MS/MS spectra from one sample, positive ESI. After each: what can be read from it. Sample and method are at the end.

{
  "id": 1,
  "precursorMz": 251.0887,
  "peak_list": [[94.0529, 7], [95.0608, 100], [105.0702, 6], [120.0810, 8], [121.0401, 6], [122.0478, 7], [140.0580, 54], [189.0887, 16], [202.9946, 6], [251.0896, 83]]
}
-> Ion formula probably C11H16NaO5+. This ion alone may not settle the call. Some main peaks are unassigned, so the spectrum may be mixed. Retention 3.2 min.

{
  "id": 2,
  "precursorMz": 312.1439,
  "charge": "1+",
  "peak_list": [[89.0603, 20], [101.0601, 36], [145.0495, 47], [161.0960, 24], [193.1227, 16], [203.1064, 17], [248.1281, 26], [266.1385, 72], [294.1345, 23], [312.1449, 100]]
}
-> Tentatively Domoic acid, CC(=CC=CC(C)C(=O)O)C1CNC(C(=O)O)C1CC(=O)O or a related isomer (C15H21NO6, [M+H]+). Retention 3.3 min.
Possible structures for C15H21NO6 [M+H]+ (probability): 10% Domoic acid, CC(=CC=CC(C)C(=O)O)C1CNC(C(=O)O)C1CC(=O)O; 90% not listed
Assigned peaks: 89.0603 = C4H9O2+; 101.0601 = C5H9O2+; 145.0495 = C6H9O4+ (loss of C9H13NO2); 161.0960 = C11H13O+ (loss of C4H9NO5); 193.1227 = C12H17O2+ (loss of C3H5NO4); 203.1064 = C13H15O2+ (loss of C2H7NO4); 248.1281 = C14H18NO3+ (loss of CH2O2 + H2O); 266.1385 = C14H20NO4+ (loss of CH2O2); 294.1345 = C15H20NO5+ (loss of H2O); 312.1449 = C15H22NO6+ precursor

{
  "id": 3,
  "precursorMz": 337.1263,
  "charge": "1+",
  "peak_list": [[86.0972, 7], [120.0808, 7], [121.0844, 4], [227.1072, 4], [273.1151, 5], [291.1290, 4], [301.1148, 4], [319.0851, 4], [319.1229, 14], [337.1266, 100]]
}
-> Low-mass fragments fit 120.0808 C8H10N+. No formula scored well. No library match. Retention 3.3 min.

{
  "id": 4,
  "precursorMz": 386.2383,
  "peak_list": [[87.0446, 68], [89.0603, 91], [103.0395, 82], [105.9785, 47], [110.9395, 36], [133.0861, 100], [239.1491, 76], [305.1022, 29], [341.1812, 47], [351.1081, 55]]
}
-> Ion C16H36NO9+, likely [M+NH4]+ of C16H32O9; structure open. Retention 3.3 min.
Assigned peaks: 87.0446 = C4H7O2+; 89.0603 = C4H9O2+; 103.0395 = C4H7O3+; 239.1491 = C10H23O6+ (loss of C6H13NO3); 341.1812 = C14H29O9+ (loss of C2H7N)

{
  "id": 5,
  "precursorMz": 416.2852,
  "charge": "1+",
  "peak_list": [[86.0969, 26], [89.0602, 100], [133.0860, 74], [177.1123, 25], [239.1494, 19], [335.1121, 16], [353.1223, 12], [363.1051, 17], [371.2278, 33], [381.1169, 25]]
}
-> Ion formula probably C18H42NO9+. A better scan would help confirm this. Retention 3.4 min.
Assigned peaks: 89.0602 = C4H9O2+; 177.1123 = C8H17O4+; 239.1494 = C10H23O6+ (loss of C8H19NO3); 371.2278 = C16H35O9+ (loss of C2H7N)

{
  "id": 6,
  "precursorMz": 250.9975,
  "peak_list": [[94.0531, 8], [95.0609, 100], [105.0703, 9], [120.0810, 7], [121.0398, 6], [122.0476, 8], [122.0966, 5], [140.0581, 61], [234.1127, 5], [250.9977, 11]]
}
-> Low-mass fragments fit 95.0609 C5H7N2+. Formula candidates: C6H9N2O5P2+ (57% of fragment height). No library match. Retention 3.3 min.

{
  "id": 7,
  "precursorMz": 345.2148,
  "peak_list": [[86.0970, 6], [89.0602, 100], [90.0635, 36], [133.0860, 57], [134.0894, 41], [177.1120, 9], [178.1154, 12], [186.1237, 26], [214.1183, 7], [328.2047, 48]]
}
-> Low-mass fragments fit 89.0602 C4H9O2+, 86.0970 C5H12N+. No formula scored well. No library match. Retention 3.3 min.

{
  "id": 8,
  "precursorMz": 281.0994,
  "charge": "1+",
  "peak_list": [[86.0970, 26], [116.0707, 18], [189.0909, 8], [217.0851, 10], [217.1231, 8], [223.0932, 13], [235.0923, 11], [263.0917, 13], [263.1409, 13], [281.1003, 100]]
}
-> Losses from the precursor: CH2O2 + H2O to 217.0851. Low-mass fragments fit 116.0707 C5H10NO2+. No formula scored well. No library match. Retention 3.3 min.

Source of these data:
Source given for the study: environmental samples
Mass spectrometer: Q Exactive
Study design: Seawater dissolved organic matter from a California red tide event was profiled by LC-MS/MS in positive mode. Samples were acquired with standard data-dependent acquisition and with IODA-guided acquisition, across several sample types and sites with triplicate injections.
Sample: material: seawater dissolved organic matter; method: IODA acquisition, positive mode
Data set: IODA Seawater Metabolomics from California Redtide 2020
